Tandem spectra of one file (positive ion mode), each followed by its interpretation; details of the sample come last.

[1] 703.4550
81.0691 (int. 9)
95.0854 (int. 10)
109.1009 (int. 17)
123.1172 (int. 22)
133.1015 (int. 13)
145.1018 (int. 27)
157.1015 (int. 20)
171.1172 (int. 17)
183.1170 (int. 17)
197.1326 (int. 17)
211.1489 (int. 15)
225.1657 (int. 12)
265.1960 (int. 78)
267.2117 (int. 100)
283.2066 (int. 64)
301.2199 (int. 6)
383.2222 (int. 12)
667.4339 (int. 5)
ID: Low-mass fragments fit 123.1172 C9H15+, 109.1009 C8H13+, 95.0854 C7H11+, 81.0691 C6H9+. Formula: undetermined. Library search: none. RT 1154 s.

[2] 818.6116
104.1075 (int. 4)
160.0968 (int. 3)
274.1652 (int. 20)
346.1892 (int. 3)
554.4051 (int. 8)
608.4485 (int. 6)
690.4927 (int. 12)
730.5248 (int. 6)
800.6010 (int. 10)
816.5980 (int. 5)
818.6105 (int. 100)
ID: Losses from the precursor: H2O to 800.6010. Low-mass fragments fit 160.0968 C7H14NO3+. Formula: undetermined. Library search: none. RT 1203 s.

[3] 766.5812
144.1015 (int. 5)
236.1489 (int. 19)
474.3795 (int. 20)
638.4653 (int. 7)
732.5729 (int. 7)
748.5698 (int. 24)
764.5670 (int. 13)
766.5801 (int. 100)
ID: Losses from the precursor: H2O to 748.5698. Low-mass fragments fit 144.1015 C7H14NO2+. Formula: undetermined. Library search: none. RT 1191 s.

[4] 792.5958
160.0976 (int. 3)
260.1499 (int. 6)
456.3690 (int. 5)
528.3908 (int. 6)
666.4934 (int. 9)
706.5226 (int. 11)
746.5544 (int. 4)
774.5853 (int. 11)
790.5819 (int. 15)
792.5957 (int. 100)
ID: Losses from the precursor: H2O to 774.5853, C2H6O to 746.5544. Formula: undetermined. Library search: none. RT 1195 s.

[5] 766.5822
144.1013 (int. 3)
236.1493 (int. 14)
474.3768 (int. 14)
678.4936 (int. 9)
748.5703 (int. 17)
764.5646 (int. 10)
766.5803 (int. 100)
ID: Losses from the precursor: H2O to 748.5703. Low-mass fragments fit 144.1013 C7H14NO2+. Formula: undetermined. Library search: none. RT 1189 s.

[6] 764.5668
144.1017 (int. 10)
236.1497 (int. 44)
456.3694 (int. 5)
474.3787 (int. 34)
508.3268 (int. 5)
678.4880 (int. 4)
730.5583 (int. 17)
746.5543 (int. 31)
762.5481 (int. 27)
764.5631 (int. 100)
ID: Losses from the precursor: H2O to 746.5543. Low-mass fragments fit 144.1017 C7H14NO2+. Formula: undetermined. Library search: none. RT 1160 s.

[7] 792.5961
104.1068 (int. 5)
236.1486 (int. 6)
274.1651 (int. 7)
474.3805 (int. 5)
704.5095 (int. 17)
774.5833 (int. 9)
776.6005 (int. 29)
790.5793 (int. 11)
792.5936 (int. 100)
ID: Losses from the precursor: H2O to 774.5833. Low-mass fragments fit 104.1068 C5H14NO+. Commonly read as 104.1068 (choline), though other structures fit. Formula: undetermined. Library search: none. RT 1201 s.

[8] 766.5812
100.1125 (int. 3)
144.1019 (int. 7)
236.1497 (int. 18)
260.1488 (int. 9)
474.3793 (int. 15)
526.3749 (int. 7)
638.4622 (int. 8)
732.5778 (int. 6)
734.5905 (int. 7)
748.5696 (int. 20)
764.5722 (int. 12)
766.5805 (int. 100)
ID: Losses from the precursor: H2O to 748.5696. Low-mass fragments fit 144.1019 C7H14NO2+, 100.1125 C6H14N+. Formula: undetermined. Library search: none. RT 1192 s.

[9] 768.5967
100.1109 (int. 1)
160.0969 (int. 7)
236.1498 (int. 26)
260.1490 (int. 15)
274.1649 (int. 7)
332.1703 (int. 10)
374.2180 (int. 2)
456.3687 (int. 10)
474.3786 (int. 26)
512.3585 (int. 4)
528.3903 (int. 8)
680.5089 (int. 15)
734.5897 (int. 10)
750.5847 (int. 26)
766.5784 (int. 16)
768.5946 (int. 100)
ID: Losses from the precursor: H2O to 750.5847. Low-mass fragments fit 160.0969 C7H14NO3+. Formula: undetermined. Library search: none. RT 1200 s.

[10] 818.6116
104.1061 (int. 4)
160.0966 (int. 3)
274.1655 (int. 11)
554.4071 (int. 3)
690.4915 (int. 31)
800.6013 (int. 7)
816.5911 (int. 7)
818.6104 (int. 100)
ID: Losses from the precursor: H2O to 800.6013. Low-mass fragments fit 160.0966 C7H14NO3+, 104.1061 C5H14NO+. Formula: undetermined. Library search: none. RT 1204 s.

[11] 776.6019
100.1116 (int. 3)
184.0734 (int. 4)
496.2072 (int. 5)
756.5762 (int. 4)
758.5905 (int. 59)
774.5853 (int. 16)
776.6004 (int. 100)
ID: Losses from the precursor: H2O to 758.5905. Low-mass fragments fit 100.1116 C6H14N+. Formula: undetermined. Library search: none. RT 1200 s.

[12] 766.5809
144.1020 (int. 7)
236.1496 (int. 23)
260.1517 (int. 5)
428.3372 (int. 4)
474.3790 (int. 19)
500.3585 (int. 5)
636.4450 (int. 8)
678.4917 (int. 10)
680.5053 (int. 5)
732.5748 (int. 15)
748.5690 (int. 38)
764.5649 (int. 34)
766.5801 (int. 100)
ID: Losses from the precursor: H2O to 748.5690. Low-mass fragments fit 144.1020 C7H14NO2+. Formula: undetermined. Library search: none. RT 1178 s.

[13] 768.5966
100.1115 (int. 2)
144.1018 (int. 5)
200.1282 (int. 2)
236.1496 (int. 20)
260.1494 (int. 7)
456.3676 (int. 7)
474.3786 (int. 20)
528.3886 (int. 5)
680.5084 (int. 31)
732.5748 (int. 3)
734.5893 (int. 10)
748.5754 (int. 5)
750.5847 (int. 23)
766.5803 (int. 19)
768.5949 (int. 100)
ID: Losses from the precursor: H2O to 750.5847, 2 H2O to 732.5748. Low-mass fragments fit 144.1018 C7H14NO2+, 100.1115 C6H14N+. Formula: undetermined. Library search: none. RT 1198 s.

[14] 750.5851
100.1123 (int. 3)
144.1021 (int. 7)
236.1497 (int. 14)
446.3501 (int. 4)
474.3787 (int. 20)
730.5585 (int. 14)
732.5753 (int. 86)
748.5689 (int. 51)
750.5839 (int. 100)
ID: Losses from the precursor: H2O to 732.5753. Low-mass fragments fit 144.1021 C7H14NO2+. Formula: undetermined. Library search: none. RT 1184 s.

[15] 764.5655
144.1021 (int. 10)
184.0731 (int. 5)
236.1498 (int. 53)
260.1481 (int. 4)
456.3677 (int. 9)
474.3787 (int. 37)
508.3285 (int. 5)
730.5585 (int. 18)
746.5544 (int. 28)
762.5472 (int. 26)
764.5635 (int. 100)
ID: Losses from the precursor: H2O to 746.5544. Low-mass fragments fit 144.1021 C7H14NO2+. Formula: undetermined. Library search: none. RT 1159 s.

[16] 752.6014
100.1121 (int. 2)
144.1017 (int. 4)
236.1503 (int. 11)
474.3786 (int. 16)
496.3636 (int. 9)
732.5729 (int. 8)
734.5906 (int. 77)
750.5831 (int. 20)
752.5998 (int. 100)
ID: Losses from the precursor: H2O to 734.5906. Low-mass fragments fit 144.1017 C7H14NO2+. Formula: undetermined. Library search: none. RT 1202 s.

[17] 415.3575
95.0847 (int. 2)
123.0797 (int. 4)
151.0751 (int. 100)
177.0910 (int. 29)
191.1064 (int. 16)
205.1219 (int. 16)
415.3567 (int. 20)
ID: Best ion formula, uncertain: C28H47O2+. Class: Prenol lipids. RT 1195 s.
Ranked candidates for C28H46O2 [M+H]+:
CC(C)=CCCC(C)CCCC(C)CCCC1(C)CCc2cc(O)c(C)c(C)c2O1, p=28%
CC(C)=CCCC(C)CCCC(C)CCCC1(C)CCc2c(C)c(O)cc(C)c2O1, p=13%
none of these, p=59%
Peaks:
415.3567: C28H47O2+ (precursor)
205.1219: C13H17O2+
191.1064: C12H15O2+
177.0910: C11H13O2+
151.0751: C9H11O2+
123.0797: C8H11O+

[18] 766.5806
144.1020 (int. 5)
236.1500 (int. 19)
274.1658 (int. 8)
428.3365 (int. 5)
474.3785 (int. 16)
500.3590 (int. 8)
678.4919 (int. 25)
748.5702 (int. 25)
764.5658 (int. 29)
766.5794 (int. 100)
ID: Losses from the precursor: H2O to 748.5702. Low-mass fragments fit 144.1020 C7H14NO2+. Formula: undetermined. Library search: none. RT 1180 s.

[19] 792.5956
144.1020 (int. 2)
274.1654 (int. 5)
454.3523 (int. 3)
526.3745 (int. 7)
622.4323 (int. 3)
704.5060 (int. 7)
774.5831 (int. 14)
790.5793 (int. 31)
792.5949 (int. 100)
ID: Losses from the precursor: H2O to 774.5831. Low-mass fragments fit 144.1020 C7H14NO2+. Formula: undetermined. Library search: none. RT 1184 s.

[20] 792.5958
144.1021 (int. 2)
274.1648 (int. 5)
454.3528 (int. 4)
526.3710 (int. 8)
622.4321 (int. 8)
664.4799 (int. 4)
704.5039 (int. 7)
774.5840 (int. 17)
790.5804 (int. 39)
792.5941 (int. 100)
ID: Losses from the precursor: H2O to 774.5840. Low-mass fragments fit 144.1021 C7H14NO2+. Formula: undetermined. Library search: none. RT 1185 s.

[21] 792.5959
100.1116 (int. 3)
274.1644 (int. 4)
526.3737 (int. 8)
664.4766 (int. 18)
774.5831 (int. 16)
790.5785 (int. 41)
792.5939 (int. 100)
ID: Losses from the precursor: H2O to 774.5831. Low-mass fragments fit 100.1116 C6H14N+. Formula: undetermined. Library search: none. RT 1187 s.

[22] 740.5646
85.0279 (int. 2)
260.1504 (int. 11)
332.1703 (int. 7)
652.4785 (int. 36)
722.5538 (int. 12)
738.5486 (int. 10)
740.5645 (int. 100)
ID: Losses from the precursor: H2O to 722.5538. Low-mass fragments fit 85.0279 C4H5O2+. Formula: undetermined. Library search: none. RT 1168 s.

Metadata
Organism: Dictyota pulchella
Instrument: impact II
Preparation in this study: Organic extracts (MeOH; BuOH and EtOAc fractions of Dichothrix) analyzed by LC-MS/MS on a Bruker impact II.
Title: Sea Urchin Feeding studies
Tags: cyanobacteria, algae, sea urchin, molassamide, dictyol B
